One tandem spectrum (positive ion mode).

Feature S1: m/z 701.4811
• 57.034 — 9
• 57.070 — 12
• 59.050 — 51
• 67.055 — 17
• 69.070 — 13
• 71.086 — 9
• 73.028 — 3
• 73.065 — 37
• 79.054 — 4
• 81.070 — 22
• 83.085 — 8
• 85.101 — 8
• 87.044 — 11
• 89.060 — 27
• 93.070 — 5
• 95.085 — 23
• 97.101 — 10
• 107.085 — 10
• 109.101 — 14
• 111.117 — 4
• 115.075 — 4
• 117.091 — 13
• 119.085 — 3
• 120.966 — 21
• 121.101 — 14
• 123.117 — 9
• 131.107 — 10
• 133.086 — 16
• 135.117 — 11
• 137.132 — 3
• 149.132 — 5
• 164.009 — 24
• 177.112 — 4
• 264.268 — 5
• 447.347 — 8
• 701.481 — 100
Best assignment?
C36H70NaO11+; most likely C36H70O11 as [M+Na]+. No structure assigned. This ion alone may not settle the call. tR 8.9 min.
Assigned peaks: m/z 701.481 precursor | m/z 447.347 C26H48NaO4+ | m/z 177.112 C8H17O4+ | m/z 149.132 C11H17+ | m/z 137.132 C10H17+ | m/z 135.117 C10H15+ | m/z 131.107 C7H15O2+ | m/z 123.117 C9H15+ | m/z 121.101 C9H13+ | m/z 119.085 C9H11+ | m/z 117.091 C6H13O2+ | m/z 115.075 C6H11O2+ | m/z 111.117 C8H15+ | m/z 109.101 C8H13+ | m/z 107.085 C8H11+ | m/z 97.101 C7H13+ | m/z 95.085 C7H11+ | m/z 93.070 C7H9+ | m/z 89.060 C4H9O2+ | m/z 87.044 C4H7O2+ | m/z 85.101 C6H13+ | m/z 83.085 C6H11+ | m/z 81.070 C6H9+ | m/z 79.054 C6H7+ | m/z 73.065 C4H9O+ | m/z 73.028 C3H5O2+ | m/z 71.086 C5H11+ | m/z 69.070 C5H9+ | m/z 67.055 C5H7+ | m/z 59.050 C3H7O+ | m/z 57.070 C4H9+ | m/z 57.034 C3H5O+

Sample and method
Source: Homo sapiens
Instrument: Q Exactive
Study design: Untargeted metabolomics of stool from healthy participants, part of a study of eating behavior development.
This injection: extract: ethanol-water (9:1); material: stool; clinical group: healthy; method: C18 RP-UHPLC, Q Exactive, positive mode
Dataset: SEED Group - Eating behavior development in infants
